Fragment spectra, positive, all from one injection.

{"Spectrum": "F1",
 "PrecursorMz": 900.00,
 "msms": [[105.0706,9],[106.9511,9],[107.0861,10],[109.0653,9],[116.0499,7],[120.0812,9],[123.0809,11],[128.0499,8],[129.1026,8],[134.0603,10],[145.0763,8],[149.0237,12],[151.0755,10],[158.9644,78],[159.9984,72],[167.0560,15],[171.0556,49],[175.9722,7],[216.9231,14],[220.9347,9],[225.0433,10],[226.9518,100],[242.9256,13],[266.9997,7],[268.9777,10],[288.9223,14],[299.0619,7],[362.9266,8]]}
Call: By mass alone: 151.0755 C9H11O2+, 145.0763 C9H9N2+, 129.1026 C6H13N2O+, 128.0499 C9H6N+, 123.0809 C8H11O+, 120.0812 C8H10N+, 116.0499 C8H6N+, 109.0653 C7H9O+, 107.0861 C8H11+. No formula scored well. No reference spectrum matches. RT = 14.8 min

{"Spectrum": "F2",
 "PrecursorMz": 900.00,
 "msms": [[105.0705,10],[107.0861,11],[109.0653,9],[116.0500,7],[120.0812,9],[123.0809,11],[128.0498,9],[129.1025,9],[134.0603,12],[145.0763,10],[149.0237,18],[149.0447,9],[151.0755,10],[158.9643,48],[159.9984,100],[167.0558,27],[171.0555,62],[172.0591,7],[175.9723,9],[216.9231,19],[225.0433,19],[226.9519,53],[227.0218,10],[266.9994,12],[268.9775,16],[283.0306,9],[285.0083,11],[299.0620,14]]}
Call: By mass alone: 151.0755 C9H11O2+, 149.0447 C5H9O5+, 145.0763 C9H9N2+, 129.1025 C6H13N2O+, 128.0498 C9H6N+, 123.0809 C8H11O+, 120.0812 C8H10N+, 116.0500 C8H6N+, 109.0653 C7H9O+, 107.0861 C8H11+. No formula scored well. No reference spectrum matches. RT = 14.9 min

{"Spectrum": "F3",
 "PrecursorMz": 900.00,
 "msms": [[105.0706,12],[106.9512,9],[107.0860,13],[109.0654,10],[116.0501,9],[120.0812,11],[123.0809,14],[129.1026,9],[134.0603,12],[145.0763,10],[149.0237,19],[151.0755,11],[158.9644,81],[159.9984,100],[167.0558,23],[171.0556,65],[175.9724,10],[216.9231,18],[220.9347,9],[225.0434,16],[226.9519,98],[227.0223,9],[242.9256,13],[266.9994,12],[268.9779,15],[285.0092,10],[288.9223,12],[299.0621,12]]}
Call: By mass alone: 151.0755 C9H11O2+, 145.0763 C9H9N2+, 129.1026 C6H13N2O+, 123.0809 C8H11O+, 120.0812 C8H10N+, 116.0501 C8H6N+, 109.0654 C7H9O+, 107.0860 C8H11+. No formula scored well. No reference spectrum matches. RT = 14.9 min

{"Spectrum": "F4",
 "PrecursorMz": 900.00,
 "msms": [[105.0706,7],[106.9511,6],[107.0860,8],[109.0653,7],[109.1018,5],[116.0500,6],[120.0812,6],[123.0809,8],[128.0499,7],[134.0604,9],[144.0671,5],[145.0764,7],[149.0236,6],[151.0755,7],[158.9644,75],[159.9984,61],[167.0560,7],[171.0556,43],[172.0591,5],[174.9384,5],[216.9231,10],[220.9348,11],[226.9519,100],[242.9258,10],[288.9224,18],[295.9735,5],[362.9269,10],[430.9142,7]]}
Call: By mass alone: 151.0755 C9H11O2+, 145.0764 C9H9N2+, 128.0499 C9H6N+, 123.0809 C8H11O+, 120.0812 C8H10N+, 116.0500 C8H6N+, 109.0653 C7H9O+, 107.0860 C8H11+. No formula scored well. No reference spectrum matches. RT = 14.8 min

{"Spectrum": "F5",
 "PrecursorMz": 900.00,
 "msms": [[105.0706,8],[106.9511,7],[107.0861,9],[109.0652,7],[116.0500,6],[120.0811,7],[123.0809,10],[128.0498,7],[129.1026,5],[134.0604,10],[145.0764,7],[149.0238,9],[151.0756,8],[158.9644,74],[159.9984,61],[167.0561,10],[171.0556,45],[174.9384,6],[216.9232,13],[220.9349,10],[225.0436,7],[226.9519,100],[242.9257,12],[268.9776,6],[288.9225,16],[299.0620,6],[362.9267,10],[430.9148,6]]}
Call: By mass alone: 167.0561 C6H7N4O2+, 151.0756 C9H11O2+, 145.0764 C9H9N2+, 129.1026 C6H13N2O+, 128.0498 C9H6N+, 123.0809 C8H11O+, 120.0811 C8H10N+, 116.0500 C8H6N+, 109.0652 C7H9O+, 107.0861 C8H11+. No formula scored well. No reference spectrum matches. RT = 14.8 min

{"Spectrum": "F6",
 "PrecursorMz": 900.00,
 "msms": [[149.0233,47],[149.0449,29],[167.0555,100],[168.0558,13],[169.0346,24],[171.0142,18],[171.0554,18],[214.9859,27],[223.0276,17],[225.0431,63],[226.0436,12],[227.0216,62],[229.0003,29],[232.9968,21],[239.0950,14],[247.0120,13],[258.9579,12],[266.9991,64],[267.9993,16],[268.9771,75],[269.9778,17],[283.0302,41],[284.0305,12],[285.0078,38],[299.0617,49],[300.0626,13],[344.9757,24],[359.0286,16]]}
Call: By mass alone: 168.0558 C10H6N3+, 149.0449 C5H9O5+. No formula scored well. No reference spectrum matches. RT = 15.0 min

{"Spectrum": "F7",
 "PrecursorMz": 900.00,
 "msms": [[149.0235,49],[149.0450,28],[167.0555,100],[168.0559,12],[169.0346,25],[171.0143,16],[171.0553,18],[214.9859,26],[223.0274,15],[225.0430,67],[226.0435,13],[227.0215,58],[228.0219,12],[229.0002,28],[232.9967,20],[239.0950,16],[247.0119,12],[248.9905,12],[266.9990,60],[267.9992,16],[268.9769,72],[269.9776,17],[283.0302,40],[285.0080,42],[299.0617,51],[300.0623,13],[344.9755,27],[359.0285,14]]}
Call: By mass alone: 149.0450 C5H9O5+. No formula scored well. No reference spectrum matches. RT = 15.0 min

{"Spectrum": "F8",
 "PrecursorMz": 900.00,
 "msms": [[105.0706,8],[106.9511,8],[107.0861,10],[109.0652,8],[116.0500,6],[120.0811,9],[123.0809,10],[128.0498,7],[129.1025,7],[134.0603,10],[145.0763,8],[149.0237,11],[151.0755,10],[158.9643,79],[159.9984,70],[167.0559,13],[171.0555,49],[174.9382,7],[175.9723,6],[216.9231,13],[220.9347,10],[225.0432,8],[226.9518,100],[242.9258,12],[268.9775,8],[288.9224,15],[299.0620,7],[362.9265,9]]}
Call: By mass alone: 151.0755 C9H11O2+, 145.0763 C9H9N2+, 129.1025 C6H13N2O+, 128.0498 C9H6N+, 123.0809 C8H11O+, 120.0811 C8H10N+, 116.0500 C8H6N+, 109.0652 C7H9O+, 107.0861 C8H11+. No formula scored well. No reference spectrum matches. RT = 14.8 min

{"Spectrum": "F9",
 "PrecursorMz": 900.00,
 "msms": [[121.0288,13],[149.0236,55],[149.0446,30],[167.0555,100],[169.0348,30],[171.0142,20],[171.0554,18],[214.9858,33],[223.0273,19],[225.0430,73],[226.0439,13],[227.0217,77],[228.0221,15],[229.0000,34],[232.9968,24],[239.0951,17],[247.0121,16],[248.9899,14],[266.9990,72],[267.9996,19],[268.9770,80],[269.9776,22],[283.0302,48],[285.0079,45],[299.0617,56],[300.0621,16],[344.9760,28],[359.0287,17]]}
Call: By mass alone: 149.0446 C5H9O5+. No formula scored well. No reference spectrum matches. RT = 15.0 min

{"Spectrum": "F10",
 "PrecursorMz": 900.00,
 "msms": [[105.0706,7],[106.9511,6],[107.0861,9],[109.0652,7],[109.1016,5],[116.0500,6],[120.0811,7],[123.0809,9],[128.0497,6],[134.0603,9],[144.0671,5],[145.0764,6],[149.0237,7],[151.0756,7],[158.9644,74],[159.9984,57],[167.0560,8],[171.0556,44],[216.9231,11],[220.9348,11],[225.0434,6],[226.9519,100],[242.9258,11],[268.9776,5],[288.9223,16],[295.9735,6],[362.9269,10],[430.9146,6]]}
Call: By mass alone: 151.0756 C9H11O2+, 145.0764 C9H9N2+, 128.0497 C9H6N+, 123.0809 C8H11O+, 120.0811 C8H10N+, 116.0500 C8H6N+, 109.0652 C7H9O+, 107.0861 C8H11+. No formula scored well. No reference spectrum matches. RT = 14.8 min

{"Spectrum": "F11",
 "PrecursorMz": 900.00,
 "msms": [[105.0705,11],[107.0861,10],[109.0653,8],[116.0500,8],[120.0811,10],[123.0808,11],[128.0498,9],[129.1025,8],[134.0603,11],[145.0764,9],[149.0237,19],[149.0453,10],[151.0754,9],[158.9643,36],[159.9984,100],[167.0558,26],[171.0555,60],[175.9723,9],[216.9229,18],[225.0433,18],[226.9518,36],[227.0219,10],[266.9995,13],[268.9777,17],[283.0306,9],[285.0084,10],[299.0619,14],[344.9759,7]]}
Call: By mass alone: 151.0754 C9H11O2+, 145.0764 C9H9N2+, 129.1025 C6H13N2O+, 128.0498 C9H6N+, 123.0808 C8H11O+, 120.0811 C8H10N+, 116.0500 C8H6N+, 109.0653 C7H9O+, 107.0861 C8H11+. No formula scored well. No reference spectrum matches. RT = 14.9 min

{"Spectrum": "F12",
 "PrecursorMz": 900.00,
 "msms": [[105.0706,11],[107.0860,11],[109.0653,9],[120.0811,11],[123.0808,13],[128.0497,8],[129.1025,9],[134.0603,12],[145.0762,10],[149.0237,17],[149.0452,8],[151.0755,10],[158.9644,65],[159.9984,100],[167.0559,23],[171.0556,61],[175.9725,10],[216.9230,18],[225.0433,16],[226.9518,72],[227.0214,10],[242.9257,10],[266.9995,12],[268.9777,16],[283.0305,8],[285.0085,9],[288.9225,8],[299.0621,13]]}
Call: By mass alone: 151.0755 C9H11O2+, 145.0762 C9H9N2+, 129.1025 C6H13N2O+, 128.0497 C9H6N+, 123.0808 C8H11O+, 120.0811 C8H10N+, 109.0653 C7H9O+, 107.0860 C8H11+. No formula scored well. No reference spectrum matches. RT = 14.9 min

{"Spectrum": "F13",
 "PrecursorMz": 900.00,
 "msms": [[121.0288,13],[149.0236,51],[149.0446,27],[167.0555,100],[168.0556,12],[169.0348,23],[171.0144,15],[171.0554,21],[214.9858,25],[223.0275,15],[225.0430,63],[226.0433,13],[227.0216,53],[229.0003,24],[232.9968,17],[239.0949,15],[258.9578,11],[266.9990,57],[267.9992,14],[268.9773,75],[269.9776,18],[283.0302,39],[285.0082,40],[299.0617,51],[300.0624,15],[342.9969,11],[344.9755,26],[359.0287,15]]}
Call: By mass alone: 168.0556 C10H6N3+, 149.0446 C5H9O5+. No formula scored well. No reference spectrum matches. RT = 15.0 min

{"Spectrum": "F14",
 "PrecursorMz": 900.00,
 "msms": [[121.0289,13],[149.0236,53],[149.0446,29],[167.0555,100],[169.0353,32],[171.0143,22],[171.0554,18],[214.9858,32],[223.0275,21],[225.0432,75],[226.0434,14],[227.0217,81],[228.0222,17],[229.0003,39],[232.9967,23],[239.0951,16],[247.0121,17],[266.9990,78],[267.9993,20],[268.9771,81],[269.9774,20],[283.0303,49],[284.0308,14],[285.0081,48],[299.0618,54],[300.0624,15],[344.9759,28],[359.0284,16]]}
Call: By mass alone: 149.0446 C5H9O5+. No formula scored well. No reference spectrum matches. RT = 15.0 min

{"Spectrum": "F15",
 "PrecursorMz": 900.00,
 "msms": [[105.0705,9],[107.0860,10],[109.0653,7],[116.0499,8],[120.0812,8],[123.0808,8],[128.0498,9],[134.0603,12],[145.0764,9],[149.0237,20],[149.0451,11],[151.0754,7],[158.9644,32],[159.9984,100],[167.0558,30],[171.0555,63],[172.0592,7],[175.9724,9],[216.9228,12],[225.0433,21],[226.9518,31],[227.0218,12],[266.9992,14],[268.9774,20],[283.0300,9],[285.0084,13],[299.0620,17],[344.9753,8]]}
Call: By mass alone: 145.0764 C9H9N2+, 128.0498 C9H6N+, 123.0808 C8H11O+, 120.0812 C8H10N+, 116.0499 C8H6N+, 109.0653 C7H9O+, 107.0860 C8H11+. No formula scored well. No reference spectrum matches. RT = 14.9 min

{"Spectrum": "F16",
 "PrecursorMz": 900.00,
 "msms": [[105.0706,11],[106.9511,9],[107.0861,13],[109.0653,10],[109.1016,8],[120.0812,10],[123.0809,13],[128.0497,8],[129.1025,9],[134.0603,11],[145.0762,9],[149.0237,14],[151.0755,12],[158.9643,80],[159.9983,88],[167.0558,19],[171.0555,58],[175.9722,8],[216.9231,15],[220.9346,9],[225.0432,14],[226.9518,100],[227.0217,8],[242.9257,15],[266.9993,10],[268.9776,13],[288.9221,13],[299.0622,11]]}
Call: By mass alone: 151.0755 C9H11O2+, 145.0762 C9H9N2+, 129.1025 C6H13N2O+, 128.0497 C9H6N+, 123.0809 C8H11O+, 120.0812 C8H10N+, 109.1016 C8H13+, 109.0653 C7H9O+, 107.0861 C8H11+. No formula scored well. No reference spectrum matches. RT = 14.9 min

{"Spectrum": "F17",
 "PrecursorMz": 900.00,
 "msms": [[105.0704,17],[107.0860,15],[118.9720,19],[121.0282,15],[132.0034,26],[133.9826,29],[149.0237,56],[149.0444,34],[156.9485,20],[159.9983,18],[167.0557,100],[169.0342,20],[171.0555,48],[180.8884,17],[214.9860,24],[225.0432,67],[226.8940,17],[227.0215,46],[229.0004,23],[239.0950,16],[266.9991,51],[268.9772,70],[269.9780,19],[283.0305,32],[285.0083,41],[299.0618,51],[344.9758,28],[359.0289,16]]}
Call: By mass alone: 149.0444 C5H9O5+, 121.0282 C7H5O2+, 107.0860 C8H11+, 105.0704 C8H9+. No formula scored well. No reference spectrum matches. RT = 15.0 min

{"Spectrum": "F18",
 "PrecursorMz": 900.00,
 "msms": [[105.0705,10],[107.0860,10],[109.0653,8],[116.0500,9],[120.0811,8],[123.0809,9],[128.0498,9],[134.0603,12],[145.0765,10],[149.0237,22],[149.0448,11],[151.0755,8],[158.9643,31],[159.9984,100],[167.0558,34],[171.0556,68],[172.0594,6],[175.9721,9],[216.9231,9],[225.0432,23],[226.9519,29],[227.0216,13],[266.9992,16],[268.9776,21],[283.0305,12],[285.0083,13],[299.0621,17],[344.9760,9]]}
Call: By mass alone: 151.0755 C9H11O2+, 149.0448 C5H9O5+, 145.0765 C9H9N2+, 128.0498 C9H6N+, 123.0809 C8H11O+, 120.0811 C8H10N+, 116.0500 C8H6N+, 109.0653 C7H9O+, 107.0860 C8H11+. No formula scored well. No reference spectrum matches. RT = 15.0 min

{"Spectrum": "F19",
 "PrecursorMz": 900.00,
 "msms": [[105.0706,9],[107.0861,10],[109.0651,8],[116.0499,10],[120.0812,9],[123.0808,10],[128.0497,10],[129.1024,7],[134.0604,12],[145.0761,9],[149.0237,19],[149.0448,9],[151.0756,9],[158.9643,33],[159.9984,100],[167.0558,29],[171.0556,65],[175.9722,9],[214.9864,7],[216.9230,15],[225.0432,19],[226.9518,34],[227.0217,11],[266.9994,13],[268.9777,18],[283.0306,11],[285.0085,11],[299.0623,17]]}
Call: By mass alone: 151.0756 C9H11O2+, 149.0448 C5H9O5+, 145.0761 C9H9N2+, 129.1024 C6H13N2O+, 128.0497 C9H6N+, 123.0808 C8H11O+, 120.0812 C8H10N+, 116.0499 C8H6N+, 109.0651 C7H9O+, 107.0861 C8H11+. No formula scored well. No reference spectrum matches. RT = 14.9 min

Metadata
Mass spectrometer: Q Exactive HF
Preparation in this study: Mixture of known natural product standards analysed on a Q Exactive HF with DDA MS/MS or all-ion fragmentation.
Method: all ion fragmentation (AIF), Q Exactive HF
Run type: standard
Material: mixture of known natural products
Title: DDA MS/MS and AIF of a mixture of known Natural Products.
